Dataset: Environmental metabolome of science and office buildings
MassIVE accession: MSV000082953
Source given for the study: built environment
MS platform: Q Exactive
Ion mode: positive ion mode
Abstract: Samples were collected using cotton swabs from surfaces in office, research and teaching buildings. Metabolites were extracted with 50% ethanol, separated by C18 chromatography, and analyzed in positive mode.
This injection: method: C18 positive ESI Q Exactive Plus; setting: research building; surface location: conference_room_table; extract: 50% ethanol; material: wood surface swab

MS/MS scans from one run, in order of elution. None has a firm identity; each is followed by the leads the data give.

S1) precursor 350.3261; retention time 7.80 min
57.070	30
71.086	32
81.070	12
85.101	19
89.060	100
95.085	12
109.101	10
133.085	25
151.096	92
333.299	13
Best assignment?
[M+NH4]+ of C19H40O4; a weak lead is 2-[2-(2-tridecoxyethoxy)ethoxy]ethanol, CCCCCCCCCCCCCOCCOCCOCCO or something close to it. Likely class: Organooxygen compounds.
Fragment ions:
333.299 C19H41O4+ (loss of NH3)
151.096 C6H15O4+
109.101 C8H13+
95.085 C7H11+
85.101 C6H13+
81.070 C6H9+
71.086 C5H11+
57.070 C4H9+
Chance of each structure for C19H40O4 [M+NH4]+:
55% 2-[2-(2-tridecoxyethoxy)ethoxy]ethanol, CCCCCCCCCCCCCOCCOCCOCCO
7% 2-[2-[2-(11-methyldodecoxy)ethoxy]ethoxy]ethanol, CC(C)CCCCCCCCCCOCCOCCOCCO
38% not listed

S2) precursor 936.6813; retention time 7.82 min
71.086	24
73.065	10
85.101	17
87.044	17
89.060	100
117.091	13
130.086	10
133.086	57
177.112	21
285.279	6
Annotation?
[M+NH4]+ of C46H94O17; a weak lead is CCCCCCCCCCCCCCOCCOCCOCCOCCOCCOCCOCCOCCOCCOCCOCCOCCOCCOCCOCCOCCO or something close to it. Likely class: Organooxygen compounds.
Fragment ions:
285.279 C18H37O2+
177.112 C8H17O4+
133.086 C6H13O3+
117.091 C6H13O2+
89.060 C4H9O2+
87.044 C4H7O2+
85.101 C6H13+
73.065 C4H9O+
71.086 C5H11+
Chance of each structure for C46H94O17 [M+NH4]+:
41% CCCCCCCCCCCCCCOCCOCCOCCOCCOCCOCCOCCOCCOCCOCCOCCOCCOCCOCCOCCOCCO
59% not listed

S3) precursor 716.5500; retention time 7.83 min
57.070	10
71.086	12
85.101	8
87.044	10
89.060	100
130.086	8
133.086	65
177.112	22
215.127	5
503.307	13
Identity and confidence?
Ion C36H78NO12+, likely [M+NH4]+ of C36H74O12; structure open. Likely class: Organooxygen compounds.
Fragment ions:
503.307 C22H47O12+
215.127 C11H19O4+
177.112 C8H17O4+
133.086 C6H13O3+
89.060 C4H9O2+
87.044 C4H7O2+
85.101 C6H13+
71.086 C5H11+
57.070 C4H9+
Chance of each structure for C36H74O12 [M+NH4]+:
46% CCCCCCCCCCCCCCOCCOCCOCCOCCOCCOCCOCCOCCOCCOCCOCCO
54% not listed

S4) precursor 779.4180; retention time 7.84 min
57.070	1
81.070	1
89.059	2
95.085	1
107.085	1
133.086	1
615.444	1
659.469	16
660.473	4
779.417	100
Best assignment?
Low-mass fragments fit 133.086 C6H13O3+, 95.085 C7H11+, 89.059 C4H9O2+, 57.070 C4H9+.

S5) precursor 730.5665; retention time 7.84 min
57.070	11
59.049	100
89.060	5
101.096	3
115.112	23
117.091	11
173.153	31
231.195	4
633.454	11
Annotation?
Ion C37H80NO12+, likely [M+NH4]+ of C37H76O12; structure open. Likely class: Organooxygen compounds.
Fragment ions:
231.195 C13H27O3+
173.153 C10H21O2+
117.091 C6H13O2+
115.112 C7H15O+
89.060 C4H9O2+
59.049 C3H7O+
57.070 C4H9+
Chance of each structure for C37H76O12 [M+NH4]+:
20% CCCCOCC(C)OCC(C)OCC(C)OCC(C)OCC(C)OCC(C)OCC(C)OCC(C)OCC(C)OCC(C)OCC(C)O
11% CCCCOC(C)COC(C)COC(C)COC(C)COC(C)COC(C)COC(C)COC(C)COC(C)COC(C)COC(C)CO
69% not listed

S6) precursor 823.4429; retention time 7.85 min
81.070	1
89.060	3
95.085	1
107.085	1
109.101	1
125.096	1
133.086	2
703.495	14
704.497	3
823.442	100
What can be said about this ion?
Low-mass fragments fit 133.086 C6H13O3+, 125.096 C8H13O+, 109.101 C8H13+, 107.085 C8H11+, 95.085 C7H11+, 89.060 C4H9O2+, 81.070 C6H9+. Possible markers: 89.060 (polyethylene glycol unit).

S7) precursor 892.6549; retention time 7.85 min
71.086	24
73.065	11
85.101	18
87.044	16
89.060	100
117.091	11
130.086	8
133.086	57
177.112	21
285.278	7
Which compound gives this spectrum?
[M+NH4]+ of C44H90O16; a weak lead is CCCCCCCCCCCCCCOCCOCCOCCOCCOCCOCCOCCOCCOCCOCCOCCOCCOCCOCCOCCO or something close to it.
Fragment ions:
285.278 C18H37O2+
177.112 C8H17O4+
133.086 C6H13O3+
117.091 C6H13O2+
89.060 C4H9O2+
87.044 C4H7O2+
85.101 C6H13+
73.065 C4H9O+
71.086 C5H11+
Chance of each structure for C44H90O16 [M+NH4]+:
33% CCCCCCCCCCCCCCOCCOCCOCCOCCOCCOCCOCCOCCOCCOCCOCCOCCOCCOCCOCCO
67% not listed

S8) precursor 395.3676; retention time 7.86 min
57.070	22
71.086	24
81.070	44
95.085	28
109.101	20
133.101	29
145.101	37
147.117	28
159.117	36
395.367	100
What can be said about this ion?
Ion C29H47+, likely [M+H-2H2O]+ of C29H50O2; structure open. Likely class: Steroids and steroid derivatives.
Fragment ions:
395.367 C29H47+ precursor
159.117 C12H15+
147.117 C11H15+
145.101 C11H13+
133.101 C10H13+
109.101 C8H13+
95.085 C7H11+
81.070 C6H9+
71.086 C5H11+
57.070 C4H9+

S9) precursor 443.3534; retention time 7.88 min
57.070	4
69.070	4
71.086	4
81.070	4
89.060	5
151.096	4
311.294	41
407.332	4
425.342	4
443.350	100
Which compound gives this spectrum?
Ion formula probably C29H47O3+. The call may need more than this one scan.
Fragment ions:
443.350 C29H47O3+ precursor
425.342 C29H45O2+ (loss of H2O)
407.332 C29H43O+ (loss of 2 H2O)
311.294 C20H39O2+
81.070 C6H9+
71.086 C5H11+
69.070 C5H9+
57.070 C4H9+
Chance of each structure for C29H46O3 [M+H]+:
20% Nandrolone undecanoate, CCCCCCCCCCC(=O)OC1CCC2C3CCC4=CC(=O)CCC4C3CCC12C
80% not listed

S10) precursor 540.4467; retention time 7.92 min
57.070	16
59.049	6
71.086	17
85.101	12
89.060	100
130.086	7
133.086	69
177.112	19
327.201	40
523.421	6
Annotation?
[M+NH4]+ of C28H58O8; a weak lead is CCCCCCCCCCCCCCOCCOCCOCCOCCOCCOCCOCCO or something close to it. Likely class: Organooxygen compounds.
Fragment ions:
523.421 C28H59O8+ (loss of NH3)
327.201 C14H31O8+
85.101 C6H13+
71.086 C5H11+
59.049 C3H7O+
57.070 C4H9+
Chance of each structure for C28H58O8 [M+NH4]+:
58% CCCCCCCCCCCCCCOCCOCCOCCOCCOCCOCCOCCO
42% not listed

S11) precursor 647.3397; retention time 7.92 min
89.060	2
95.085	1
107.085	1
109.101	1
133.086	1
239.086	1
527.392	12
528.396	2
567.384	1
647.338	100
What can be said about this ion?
Precursor loses SO3 to 567.384. Low-mass fragments fit 133.086 C6H13O3+, 109.101 C8H13+, 107.085 C8H11+, 95.085 C7H11+, 89.060 C4H9O2+. Possible markers: 89.060 (polyethylene glycol unit).

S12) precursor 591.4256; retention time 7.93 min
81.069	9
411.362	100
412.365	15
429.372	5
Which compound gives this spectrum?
Ion C35H59O7+, likely [M+H]+ of C35H58O7; structure open. A better scan would help confirm this.
Fragment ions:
429.372 C29H49O2+
411.362 C29H47O+
Chance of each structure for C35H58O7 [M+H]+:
35% CCC(CCC(C)C1CCC2C3C(=O)C=C4CC(OC5OC(CO)C(O)C(O)C5O)CCC4(C)C3CCC12C)C(C)C
65% not listed

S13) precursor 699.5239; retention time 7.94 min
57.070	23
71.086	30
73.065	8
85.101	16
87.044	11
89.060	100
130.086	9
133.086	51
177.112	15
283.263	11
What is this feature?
[M+H]+ of C36H74O12; a weak lead is CCCCCCCCCCCCCCOCCOCCOCCOCCOCCOCCOCCOCCOCCOCCOCCO or something close to it. Likely class: Organooxygen compounds.
Fragment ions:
283.263 C18H35O2+
177.112 C8H17O4+
133.086 C6H13O3+
89.060 C4H9O2+
87.044 C4H7O2+
85.101 C6H13+
73.065 C4H9O+
71.086 C5H11+
57.070 C4H9+
Chance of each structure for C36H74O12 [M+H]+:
52% CCCCCCCCCCCCCCOCCOCCOCCOCCOCCOCCOCCOCCOCCOCCOCCO
4% CCCCCCCCCCCCOCCCCOCCOCCOCCOCCOCCOCCOCCOCCOCCOCCO
44% not listed

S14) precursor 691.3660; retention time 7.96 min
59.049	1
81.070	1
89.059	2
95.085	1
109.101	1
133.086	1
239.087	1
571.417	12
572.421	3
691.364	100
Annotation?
Low-mass fragments fit 133.086 C6H13O3+, 109.101 C8H13+, 95.085 C7H11+, 89.059 C4H9O2+, 81.070 C6H9+, 59.049 C3H7O+. Possible markers: 89.059 (polyethylene glycol unit).

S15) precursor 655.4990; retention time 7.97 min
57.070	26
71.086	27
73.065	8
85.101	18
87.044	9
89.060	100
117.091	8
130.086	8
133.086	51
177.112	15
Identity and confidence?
[M+H]+ of C34H70O11; a weak lead is CCCCCCCCCCCCCCOCCOCCOCCOCCOCCOCCOCCOCCOCCOCCO or something close to it. Likely class: Organooxygen compounds.
Fragment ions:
177.112 C8H17O4+
133.086 C6H13O3+
117.091 C6H13O2+
89.060 C4H9O2+
87.044 C4H7O2+
85.101 C6H13+
73.065 C4H9O+
71.086 C5H11+
57.070 C4H9+
Chance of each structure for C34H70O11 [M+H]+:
66% CCCCCCCCCCCCCCOCCOCCOCCOCCOCCOCCOCCOCCOCCOCCO
34% not listed

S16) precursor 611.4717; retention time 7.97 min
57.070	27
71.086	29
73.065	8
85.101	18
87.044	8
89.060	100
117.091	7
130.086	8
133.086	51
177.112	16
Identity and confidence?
[M+H]+ of C32H66O10; a weak lead is CCCCCCCCCCCCCCOCCOCCOCCOCCOCCOCCOCCOCCOCCO or something close to it. Likely class: Organooxygen compounds.
Fragment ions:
177.112 C8H17O4+
133.086 C6H13O3+
117.091 C6H13O2+
89.060 C4H9O2+
87.044 C4H7O2+
85.101 C6H13+
73.065 C4H9O+
71.086 C5H11+
57.070 C4H9+
Chance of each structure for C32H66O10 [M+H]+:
55% CCCCCCCCCCCCCCOCCOCCOCCOCCOCCOCCOCCOCCOCCO
45% not listed

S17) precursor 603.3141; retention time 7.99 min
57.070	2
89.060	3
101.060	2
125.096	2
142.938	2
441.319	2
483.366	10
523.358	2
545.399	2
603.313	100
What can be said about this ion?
Precursor loses SO3 to 523.358. Low-mass fragments fit 125.096 C8H13O+, 101.060 C5H9O2+, 89.060 C4H9O2+, 57.070 C4H9+. Possible markers: 89.060 (polyethylene glycol unit).

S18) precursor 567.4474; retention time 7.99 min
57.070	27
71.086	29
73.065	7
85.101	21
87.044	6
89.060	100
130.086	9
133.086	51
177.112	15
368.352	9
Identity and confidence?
[M+H]+ of C30H62O9; a weak lead is CCCCCCCCCCCCCCOCCOCCOCCOCCOCCOCCOCCOCCO or something close to it. Likely class: Organooxygen compounds.
Fragment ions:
177.112 C8H17O4+
133.086 C6H13O3+
89.060 C4H9O2+
87.044 C4H7O2+
85.101 C6H13+
73.065 C4H9O+
71.086 C5H11+
57.070 C4H9+
Chance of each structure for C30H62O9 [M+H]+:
51% CCCCCCCCCCCCCCOCCOCCOCCOCCOCCOCCOCCOCCO
49% not listed

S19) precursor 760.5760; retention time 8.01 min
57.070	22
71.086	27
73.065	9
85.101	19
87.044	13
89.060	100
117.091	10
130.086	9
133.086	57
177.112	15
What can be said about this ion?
[M+NH4]+ of C38H78O13; a weak lead is CCCCCCCCCCCCCCOCCOCCOCCOCCOCCOCCOCCOCCOCCOCCOCCOCCO or something close to it. Likely class: Organooxygen compounds.
Fragment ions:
177.112 C8H17O4+
133.086 C6H13O3+
117.091 C6H13O2+
89.060 C4H9O2+
87.044 C4H7O2+
85.101 C6H13+
73.065 C4H9O+
71.086 C5H11+
57.070 C4H9+
Chance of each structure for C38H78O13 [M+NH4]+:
51% CCCCCCCCCCCCCCOCCOCCOCCOCCOCCOCCOCCOCCOCCOCCOCCOCCO
49% not listed

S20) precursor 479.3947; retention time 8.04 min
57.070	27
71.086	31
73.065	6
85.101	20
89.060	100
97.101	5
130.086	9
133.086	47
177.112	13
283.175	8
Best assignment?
[M+H]+ of C26H54O7; a weak lead is 3,6,9,12,15,18-Hexaoxadotriacontan-1-ol, CCCCCCCCCCCCCCOCCOCCOCCOCCOCCOCCO or something close to it. Likely class: Organooxygen compounds.
Fragment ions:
283.175 C12H27O7+
97.101 C7H13+
85.101 C6H13+
73.065 C4H9O+
71.086 C5H11+
57.070 C4H9+
Chance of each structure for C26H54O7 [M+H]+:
66% 3,6,9,12,15,18-Hexaoxadotriacontan-1-ol, CCCCCCCCCCCCCCOCCOCCOCCOCCOCCOCCO
34% not listed

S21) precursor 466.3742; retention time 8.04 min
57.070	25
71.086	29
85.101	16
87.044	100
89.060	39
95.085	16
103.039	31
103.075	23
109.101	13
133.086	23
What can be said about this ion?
Ion formula probably C24H52NO7+.
Fragment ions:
109.101 C8H13+
103.075 C5H11O2+
103.039 C4H7O3+
95.085 C7H11+
87.044 C4H7O2+
85.101 C6H13+
71.086 C5H11+
57.070 C4H9+
Chance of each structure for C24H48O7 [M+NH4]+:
26% CCCCCCCCCCCCCCOCCOCCOCCOCCOCC(=O)O
5% CCCCCCCCCCCCOCCOCCOCCOCCOCCOC(C)=O
69% not listed

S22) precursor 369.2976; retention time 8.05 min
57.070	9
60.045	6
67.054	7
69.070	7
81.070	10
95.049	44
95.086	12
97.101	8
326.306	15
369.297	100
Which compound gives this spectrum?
Ion C20H42NaO4+, likely [M+Na]+ of C20H42O4; structure open. Likely class: Organooxygen compounds. This ion alone may not settle the call.
Fragment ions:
369.297 C20H42NaO4+ precursor
97.101 C7H13+
95.086 C7H11+
95.049 C6H7O+
81.070 C6H9+
69.070 C5H9+
67.054 C5H7+
57.070 C4H9+

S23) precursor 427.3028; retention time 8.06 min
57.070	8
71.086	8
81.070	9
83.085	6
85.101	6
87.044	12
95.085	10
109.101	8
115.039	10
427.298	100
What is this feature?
Low-mass fragments fit 115.039 C5H7O3+, 109.101 C8H13+, 95.085 C7H11+, 87.044 C4H7O2+, 85.101 C6H13+, 83.085 C6H11+, 81.070 C6H9+, 71.086 C5H11+, 57.070 C4H9+. Tentative formulas, best first: C22H44NaO6+ 0.10.

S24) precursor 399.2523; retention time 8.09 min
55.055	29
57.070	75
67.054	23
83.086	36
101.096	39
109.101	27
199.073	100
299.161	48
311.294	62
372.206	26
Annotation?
[M+H]+ of C18H39O7P; a weak lead is Tri(butoxyethyl)phosphate, CCCCOCCOP(=O)(OCCOCCCC)OCCOCCCC or something close to it.
Fragment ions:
299.161 C12H28O6P+
199.073 C6H16O5P+
109.101 C8H13+
101.096 C6H13O+
83.086 C6H11+
67.054 C5H7+
57.070 C4H9+
55.055 C4H7+
Chance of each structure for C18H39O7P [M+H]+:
42% Tri(butoxyethyl)phosphate, CCCCOCCOP(=O)(OCCOCCCC)OCCOCCCC
58% not listed

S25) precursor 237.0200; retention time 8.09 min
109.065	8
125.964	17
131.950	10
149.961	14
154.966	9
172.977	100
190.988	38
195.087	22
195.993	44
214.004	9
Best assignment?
Likely inorganic or metal-containing ion.

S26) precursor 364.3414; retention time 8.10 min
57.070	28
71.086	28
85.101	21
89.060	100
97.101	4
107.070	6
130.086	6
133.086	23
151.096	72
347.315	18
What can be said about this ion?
[M+NH4]+ of C20H42O4; a weak lead is 2-[2-(2-tetradecoxyethoxy)ethoxy]ethanol, CCCCCCCCCCCCCCOCCOCCOCCO or something close to it. Likely class: Organooxygen compounds.
Fragment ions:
347.315 C20H43O4+ (loss of NH3)
151.096 C6H15O4+
107.070 C4H11O3+
85.101 C6H13+
71.086 C5H11+
57.070 C4H9+
Chance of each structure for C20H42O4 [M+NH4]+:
69% 2-[2-(2-tetradecoxyethoxy)ethoxy]ethanol, CCCCCCCCCCCCCCOCCOCCOCCO
31% not listed

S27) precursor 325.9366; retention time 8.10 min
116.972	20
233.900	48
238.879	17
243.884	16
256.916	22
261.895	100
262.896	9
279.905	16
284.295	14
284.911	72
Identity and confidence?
Likely inorganic or metal-containing ion.

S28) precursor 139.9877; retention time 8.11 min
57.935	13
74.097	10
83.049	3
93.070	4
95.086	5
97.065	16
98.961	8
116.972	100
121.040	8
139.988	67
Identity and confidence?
Likely inorganic or metal-containing ion. A better scan would help confirm this.

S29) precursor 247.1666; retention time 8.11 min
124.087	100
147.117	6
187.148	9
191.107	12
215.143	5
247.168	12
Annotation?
Ion formula probably C12H19N6+. This ion alone may not settle the call.
Fragment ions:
247.168 C12H19N6+ precursor
124.087 C6H10N3+

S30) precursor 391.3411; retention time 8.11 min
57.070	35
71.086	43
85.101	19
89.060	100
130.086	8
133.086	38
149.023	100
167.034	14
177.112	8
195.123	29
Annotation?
[M+H]+ of C22H46O5; a weak lead is 2-[2-[2-(2-tetradecoxyethoxy)ethoxy]ethoxy]ethanol, CCCCCCCCCCCCCCOCCOCCOCCOCCO or something close to it. Likely class: Organooxygen compounds.
Fragment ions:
195.123 C8H19O5+
85.101 C6H13+
71.086 C5H11+
57.070 C4H9+
Chance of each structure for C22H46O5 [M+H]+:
64% 2-[2-[2-(2-tetradecoxyethoxy)ethoxy]ethoxy]ethanol, CCCCCCCCCCCCCCOCCOCCOCCOCCO
36% not listed

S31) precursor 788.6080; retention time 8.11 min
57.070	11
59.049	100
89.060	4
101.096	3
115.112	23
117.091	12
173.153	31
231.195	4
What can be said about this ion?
Ion C40H86NO13+, likely [M+NH4]+ of C40H82O13; structure open. Likely class: Organooxygen compounds.
Fragment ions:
173.153 C10H21O2+
117.091 C6H13O2+
115.112 C7H15O+
89.060 C4H9O2+
59.049 C3H7O+
57.070 C4H9+
Chance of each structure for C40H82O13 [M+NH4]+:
40% CCCCOCC(C)OCC(C)OCC(C)OCC(C)OCC(C)OCC(C)OCC(C)OCC(C)OCC(C)OCC(C)OCC(C)OCC(C)O
26% CCCCOC(C)COC(C)COC(C)COC(C)COC(C)COC(C)COC(C)COC(C)COC(C)COC(C)COC(C)COC(C)CO
34% not listed

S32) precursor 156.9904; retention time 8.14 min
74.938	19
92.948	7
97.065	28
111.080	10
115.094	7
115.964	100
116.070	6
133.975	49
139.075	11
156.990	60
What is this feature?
Unknown.

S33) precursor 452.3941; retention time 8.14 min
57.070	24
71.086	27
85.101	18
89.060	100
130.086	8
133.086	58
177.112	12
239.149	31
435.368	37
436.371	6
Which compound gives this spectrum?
[M+NH4]+ of C24H50O6; a weak lead is CCCCCCCCCCCCCCOCCOCCOCCOCCOCCO or something close to it. Likely class: Organooxygen compounds.
Fragment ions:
435.368 C24H51O6+ (loss of NH3)
239.149 C10H23O6+
85.101 C6H13+
71.086 C5H11+
57.070 C4H9+
Chance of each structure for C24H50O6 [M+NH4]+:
55% CCCCCCCCCCCCCCOCCOCCOCCOCCOCCO
45% not listed

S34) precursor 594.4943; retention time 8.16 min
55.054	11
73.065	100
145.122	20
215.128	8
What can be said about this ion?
Ion formula probably C32H68NO8+.
Fragment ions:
215.128 C11H19O4+
145.122 C8H17O2+
73.065 C4H9O+
55.054 C4H7+
Chance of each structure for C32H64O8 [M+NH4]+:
32% 1,6,11,16,21,26,31,36-octaoxacyclotetracontane, C1CCOCCCCOCCCCOCCCCOCCCCOCCCCOCCCCOCCCCOC1
68% not listed
